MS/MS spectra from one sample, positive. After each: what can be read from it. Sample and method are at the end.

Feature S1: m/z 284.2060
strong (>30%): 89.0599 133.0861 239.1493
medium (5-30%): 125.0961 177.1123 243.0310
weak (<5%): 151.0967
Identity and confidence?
C12H30NO6+; most likely C12H26O6 as [M+NH4]+. No structure assigned. Likely class: Organooxygen compounds. Confidence 0.84. Retention 0.9 min.
Possible structures for C12H26O6 [M+NH4]+ (probability): 0.30 3,6,9,12,15-Pentaoxaheptadecan-1-ol, CCOCCOCCOCCOCCOCCO; 0.70 not listed
Peak assignments: 239.1493 = C10H23O6+ loss of C2H7N; 151.0967 = C6H15O4+; 89.0599 = C4H9O2+

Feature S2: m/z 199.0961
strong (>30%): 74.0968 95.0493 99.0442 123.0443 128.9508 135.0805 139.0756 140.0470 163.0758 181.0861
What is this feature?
C10H15O4+; most likely C10H14O4 as [M+H]+. No structure assigned. This scan alone may not settle the call. Confidence 0.90. Retention 0.9 min.
Peak assignments: 181.0861 = C10H13O3+ loss of H2O; 163.0758 = C10H11O2+ loss of 2 H2O; 140.0470 = C7H8O3+•; 139.0756 = C8H11O2+ loss of C2H4O2; 123.0443 = C7H7O2+ loss of C3H8O2; 99.0442 = C5H7O2+; 95.0493 = C6H7O+

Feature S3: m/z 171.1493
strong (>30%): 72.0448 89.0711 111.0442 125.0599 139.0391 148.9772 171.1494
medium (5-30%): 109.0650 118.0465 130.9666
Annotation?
Tentative composition C9H19N2O+. Some main peaks are unassigned, so the spectrum may be mixed. Retention 0.9 min.

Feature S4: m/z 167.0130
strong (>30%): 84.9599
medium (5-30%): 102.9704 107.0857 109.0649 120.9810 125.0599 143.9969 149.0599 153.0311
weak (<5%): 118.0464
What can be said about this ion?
Likely calcium adduct ion: CaC5H7N2O2+. This scan alone may not settle the call. Confidence 0.86. Retention 0.9 min.

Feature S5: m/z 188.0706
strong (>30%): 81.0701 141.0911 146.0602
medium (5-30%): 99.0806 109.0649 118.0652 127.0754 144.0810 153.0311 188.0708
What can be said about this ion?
Ion formula C11H10NO2+; adduct and structure open. Retention 0.9 min.

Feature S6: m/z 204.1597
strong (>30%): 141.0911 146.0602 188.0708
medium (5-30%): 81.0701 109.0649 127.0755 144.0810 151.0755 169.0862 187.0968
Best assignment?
Tentative composition C10H22NO3+. This scan alone may not settle the call. Some main peaks are unassigned, so the spectrum may be mixed. Retention 0.9 min.

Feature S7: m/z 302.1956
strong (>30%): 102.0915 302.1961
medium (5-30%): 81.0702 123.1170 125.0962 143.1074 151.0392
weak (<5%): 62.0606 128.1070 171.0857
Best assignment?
[M+H]+ of C15H27NO5; best candidate, uncertain: CC1(C)CC(OC(=O)CCC(=O)O)CC(C)(C)N1CCO. Confidence 0.62. Retention 1.0 min.
Possible structures for C15H27NO5 [M+H]+ (probability): 0.62 CC1(C)CC(OC(=O)CCC(=O)O)CC(C)(C)N1CCO; 0.05 CC1(C)CC(O)CC(C)(C)N1CCOC(=O)CCC(=O)O; 0.04 CCON1C(C)(C)CC(OC(=O)CCC(=O)O)CC1(C)C; 0.03 CC(O)N1C(C)(C)CC(OC(=O)CCC(=O)O)CC1(C)C; 0.26 not listed
Peak assignments: 302.1961 = C15H28NO5+ precursor; 151.0392 = C8H7O3+; 143.1074 = C8H15O2+; 128.1070 = C7H14NO+; 123.1170 = C9H15+; 102.0915 = C5H12NO+; 81.0702 = C6H9+; 62.0606 = C2H8NO+

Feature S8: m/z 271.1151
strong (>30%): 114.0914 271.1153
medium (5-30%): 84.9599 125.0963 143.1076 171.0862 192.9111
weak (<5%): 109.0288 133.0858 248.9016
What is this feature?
Tentative composition C11H20NaO6+. This scan alone may not settle the call. Retention 1.0 min.

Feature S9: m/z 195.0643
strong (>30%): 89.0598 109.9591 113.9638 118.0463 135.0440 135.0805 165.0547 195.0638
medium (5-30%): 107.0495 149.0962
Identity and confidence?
Precursor loses CH2O to 165.0547, C2H4O2 to 135.0440. Small ions: 89.0598 C4H9O2+. Often a marker: 89.0598 (polyethylene glycol unit); isomers are possible. Formula: undetermined. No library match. Retention 1.0 min.

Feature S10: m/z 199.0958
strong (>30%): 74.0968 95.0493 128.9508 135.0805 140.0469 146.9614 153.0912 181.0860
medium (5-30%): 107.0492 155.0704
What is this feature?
Ion formula C10H15O4+; adduct and structure open. This scan alone may not settle the call. Confidence 0.96. Retention 1.1 min.
Peak assignments: 181.0860 = C10H13O3+ loss of H2O; 155.0704 = C8H11O3+ loss of C2H4O; 153.0912 = C9H13O2+ loss of CH2O2; 140.0469 = C7H8O3+•; 107.0492 = C7H7O+ loss of C3H8O3; 95.0493 = C6H7O+

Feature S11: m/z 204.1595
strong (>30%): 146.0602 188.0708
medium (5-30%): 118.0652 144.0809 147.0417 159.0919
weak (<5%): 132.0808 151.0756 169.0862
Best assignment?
Tentative composition C10H22NO3+. This scan alone may not settle the call. Some main peaks are unassigned, so the spectrum may be mixed. Retention 1.1 min.

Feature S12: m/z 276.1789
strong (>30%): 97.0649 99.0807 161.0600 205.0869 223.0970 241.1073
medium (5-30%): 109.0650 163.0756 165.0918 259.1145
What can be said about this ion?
Ion formula C13H26NO5+; adduct and structure open. This scan alone may not settle the call. Retention 1.2 min.

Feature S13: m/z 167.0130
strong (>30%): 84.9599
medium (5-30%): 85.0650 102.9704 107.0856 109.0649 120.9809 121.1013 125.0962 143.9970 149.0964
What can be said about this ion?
Likely inorganic or metal-containing ion. Confidence 0.80. Retention 1.3 min.

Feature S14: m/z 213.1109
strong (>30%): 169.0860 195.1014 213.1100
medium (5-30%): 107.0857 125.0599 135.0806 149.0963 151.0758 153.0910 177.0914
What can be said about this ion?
Precursor loses H2O to 195.1014, C2H4O2 to 153.0910. Small ions: 107.0857 C8H11+. Formula: undetermined. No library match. Retention 1.3 min.

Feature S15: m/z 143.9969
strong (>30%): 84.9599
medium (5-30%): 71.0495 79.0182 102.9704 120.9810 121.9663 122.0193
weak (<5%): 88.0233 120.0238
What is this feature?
Likely inorganic or metal-containing ion. Confidence 0.80. Retention 1.3 min.

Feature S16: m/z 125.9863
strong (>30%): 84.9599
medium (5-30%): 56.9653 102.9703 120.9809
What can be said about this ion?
Likely calcium adduct ion: CaC3H4NO2+. Confidence 0.65. Retention 1.3 min.

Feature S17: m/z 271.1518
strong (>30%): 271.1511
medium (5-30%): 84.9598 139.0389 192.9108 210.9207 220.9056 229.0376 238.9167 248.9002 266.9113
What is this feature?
Tentative composition C12H24NaO5+. Retention 1.3 min.

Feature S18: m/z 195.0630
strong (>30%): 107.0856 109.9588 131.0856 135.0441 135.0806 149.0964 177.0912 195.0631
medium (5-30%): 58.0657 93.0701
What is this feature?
Small ions: 93.0701 C7H9+, 58.0657 C3H8N+. Formula: undetermined. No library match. Retention 1.3 min.

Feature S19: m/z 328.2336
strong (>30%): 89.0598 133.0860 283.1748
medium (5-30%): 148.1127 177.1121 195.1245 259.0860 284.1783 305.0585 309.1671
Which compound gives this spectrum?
[M+NH4]+ of C14H30O7; best candidate, uncertain: CCOCCOCCOCCOCCOCCOCCO. Likely class: Organooxygen compounds. Confidence 0.61. Retention 1.4 min.
Possible structures for C14H30O7 [M+NH4]+ (probability): 0.61 CCOCCOCCOCCOCCOCCOCCO; 0.39 not listed
Peak assignments: 283.1748 = C12H27O7+ loss of C2H7N; 177.1121 = C8H17O4+; 89.0598 = C4H9O2+

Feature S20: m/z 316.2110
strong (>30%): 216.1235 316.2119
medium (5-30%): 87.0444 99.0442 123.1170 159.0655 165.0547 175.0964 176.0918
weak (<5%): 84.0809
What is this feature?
[M+H]+ of C16H29NO5; best candidate, uncertain: COC(=O)CCC(=O)OCCN1C(C)(C)CC(O)CC1(C)C. Confidence 0.63. Retention 1.4 min.
Possible structures for C16H29NO5 [M+H]+ (probability): 0.63 COC(=O)CCC(=O)OCCN1C(C)(C)CC(O)CC1(C)C; 0.06 C=C(CC(=O)OC)OOCCN1C(C)(C)CC(O)CC1(C)C; 0.03 COC(=O)CCC(=O)OCCN1C(C)(C)CCC(O)C1(C)C; 0.28 not listed
Peak assignments: 316.2119 = C16H30NO5+ precursor; 216.1235 = C10H18NO4+; 176.0918 = C7H14NO4+; 175.0964 = C8H15O4+; 165.0547 = C9H9O3+; 159.0655 = C7H11O4+; 123.1170 = C9H15+; 99.0442 = C5H7O2+; 87.0444 = C4H7O2+; 84.0809 = C5H10N+

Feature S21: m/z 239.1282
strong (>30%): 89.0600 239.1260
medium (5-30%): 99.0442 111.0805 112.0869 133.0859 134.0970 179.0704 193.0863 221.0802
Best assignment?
Precursor loses C2H6O to 193.0863. Small ions: 134.0970 C9H12N+, 89.0600 C4H9O2+. Often a marker: 89.0600 (polyethylene glycol unit); isomers are possible. Formula: undetermined. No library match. Retention 1.4 min.

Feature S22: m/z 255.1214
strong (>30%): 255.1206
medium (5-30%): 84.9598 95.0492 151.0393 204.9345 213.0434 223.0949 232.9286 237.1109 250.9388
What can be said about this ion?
Precursor loses H2O to 237.1109, CH4O to 223.0949. Formula: undetermined. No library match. Retention 1.4 min.

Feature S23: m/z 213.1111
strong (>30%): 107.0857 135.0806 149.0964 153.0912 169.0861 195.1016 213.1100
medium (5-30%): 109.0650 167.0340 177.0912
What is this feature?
Precursor loses H2O to 195.1016, 2 H2O to 177.0912, C2H4O2 to 153.0912. Small ions: 107.0857 C8H11+. Formula: undetermined. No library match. Retention 1.5 min.

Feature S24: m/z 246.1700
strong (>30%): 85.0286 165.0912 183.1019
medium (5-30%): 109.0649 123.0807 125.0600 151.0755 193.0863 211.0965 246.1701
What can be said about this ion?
Tentative composition C12H24NO4+. Confidence 0.88. Retention 1.5 min.
Peak assignments: 246.1701 = C12H24NO4+ precursor; 183.1019 = C10H15O3+ loss of C2H9NO; 165.0912 = C10H13O2+ loss of C2H11NO2; 151.0755 = C9H11O2+ loss of C3H13NO2; 125.0600 = C7H9O2+; 109.0649 = C7H9O+; 85.0286 = C4H5O2+

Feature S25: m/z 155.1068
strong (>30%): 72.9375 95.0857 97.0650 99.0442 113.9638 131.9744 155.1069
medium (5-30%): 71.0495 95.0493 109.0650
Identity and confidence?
Ion formula C9H15O2+; adduct and structure open. May be an in-source fragment. Confidence 1.00. Retention 1.5 min.
Peak assignments: 155.1069 = C9H15O2+ precursor; 109.0650 = C7H9O+ loss of C2H6O; 99.0442 = C5H7O2+ loss of C4H8; 97.0650 = C6H9O+ loss of C3H6O; 95.0857 = C7H11+ loss of C2H4O2; 95.0493 = C6H7O+ loss of C3H8O; 71.0495 = C4H7O+ loss of C5H8O

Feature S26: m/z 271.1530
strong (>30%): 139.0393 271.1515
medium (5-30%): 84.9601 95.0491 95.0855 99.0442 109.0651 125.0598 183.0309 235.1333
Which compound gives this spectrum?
Precursor loses 2 H2O to 235.1333. Small ions: 95.0855 C7H11+. Formula: undetermined. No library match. Retention 1.5 min.

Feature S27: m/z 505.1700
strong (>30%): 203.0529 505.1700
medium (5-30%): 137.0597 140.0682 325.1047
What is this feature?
[M+Na]+ of C23H30O11; probably Hovetrichoside A, COc1cc(C(CO)C(OC2OC(CO)C(O)C(O)C2O)c2ccc(O)c(OC)c2)ccc1O or a near isomer. Confidence 0.76. Retention 1.5 min.
Possible structures for C23H30O11 [M+Na]+ (probability): 0.29 Hovetrichoside A, COc1cc(C(CO)C(OC2OC(CO)C(O)C(O)C2O)c2ccc(O)c(OC)c2)ccc1O; 0.71 not listed
Peak assignments: 505.1700 = C23H30NaO11+ precursor; 325.1047 = C17H18NaO5+; 203.0529 = C6H12NaO6+; 137.0597 = C8H9O2+

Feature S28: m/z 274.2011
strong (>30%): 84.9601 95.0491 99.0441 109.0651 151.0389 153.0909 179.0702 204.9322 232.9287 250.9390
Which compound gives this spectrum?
Tentative composition C14H28NO4+. This scan alone may not settle the call. Some main peaks are unassigned, so the spectrum may be mixed. Retention 1.6 min.

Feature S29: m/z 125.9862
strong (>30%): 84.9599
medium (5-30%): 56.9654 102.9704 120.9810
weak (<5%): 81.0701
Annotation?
Likely calcium adduct ion: CaC3H4NO2+. Confidence 0.65. Retention 1.7 min.

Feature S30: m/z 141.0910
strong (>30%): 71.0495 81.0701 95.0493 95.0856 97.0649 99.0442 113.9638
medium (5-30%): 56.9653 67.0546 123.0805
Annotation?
C8H13O2+; most likely C8H12O2 as [M+H]+. No structure assigned. Confidence 0.81. Retention 1.8 min.
Peak assignments: 99.0442 = C5H7O2+ loss of C3H6; 97.0649 = C6H9O+ loss of C2H4O; 95.0856 = C7H11+ loss of CH2O2; 95.0493 = C6H7O+ loss of C2H6O; 81.0701 = C6H9+ loss of C2H4O2; 71.0495 = C4H7O+ loss of C4H6O; 67.0546 = C5H7+ loss of C3H6O2

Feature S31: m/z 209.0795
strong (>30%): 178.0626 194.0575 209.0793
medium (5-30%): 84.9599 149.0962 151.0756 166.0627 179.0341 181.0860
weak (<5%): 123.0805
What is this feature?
Tentative formulas, best first: C11H13O4+ (85% of fragment height). If C11H13O4+: peaks explained: 181.0860 C10H13O3+, 179.0341 C9H7O4+, 151.0756 C9H11O2+. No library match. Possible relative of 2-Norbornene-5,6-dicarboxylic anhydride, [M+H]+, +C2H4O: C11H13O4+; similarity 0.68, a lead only. Retention 1.8 min.

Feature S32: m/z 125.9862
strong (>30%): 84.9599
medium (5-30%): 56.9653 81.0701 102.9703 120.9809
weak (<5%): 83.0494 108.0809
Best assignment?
Likely calcium adduct ion: CaC3H4NO2+. Confidence 0.65. Retention 1.9 min.

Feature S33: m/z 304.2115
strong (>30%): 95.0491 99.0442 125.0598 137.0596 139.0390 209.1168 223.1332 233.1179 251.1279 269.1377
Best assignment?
Tentative composition C15H30NO5+. Likely class: Fatty Acyls. This scan alone may not settle the call. Confidence 0.89. Retention 1.9 min.
Peak assignments: 223.1332 = C13H19O3+ loss of C2H11NO2; 209.1168 = C12H17O3+ loss of C3H13NO2; 139.0390 = C7H7O3+; 137.0596 = C8H9O2+; 125.0598 = C7H9O2+; 99.0442 = C5H7O2+; 95.0491 = C6H7O+

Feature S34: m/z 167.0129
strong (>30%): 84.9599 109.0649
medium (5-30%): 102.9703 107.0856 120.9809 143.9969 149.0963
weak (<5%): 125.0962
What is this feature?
Likely calcium adduct ion: CaC5H7N2O2+. Confidence 0.54. Retention 1.9 min.

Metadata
Organism: Homo sapiens
Acquired on: Q Exactive
Clinical group: healthy
Material: nasal cavity
Extract: ethanol-water (9:1)
Method: C18 positive ESI, Q Exactive
Data set: Amerindians UrbanizationGradient
Keywords: feces, urine, skin, urban
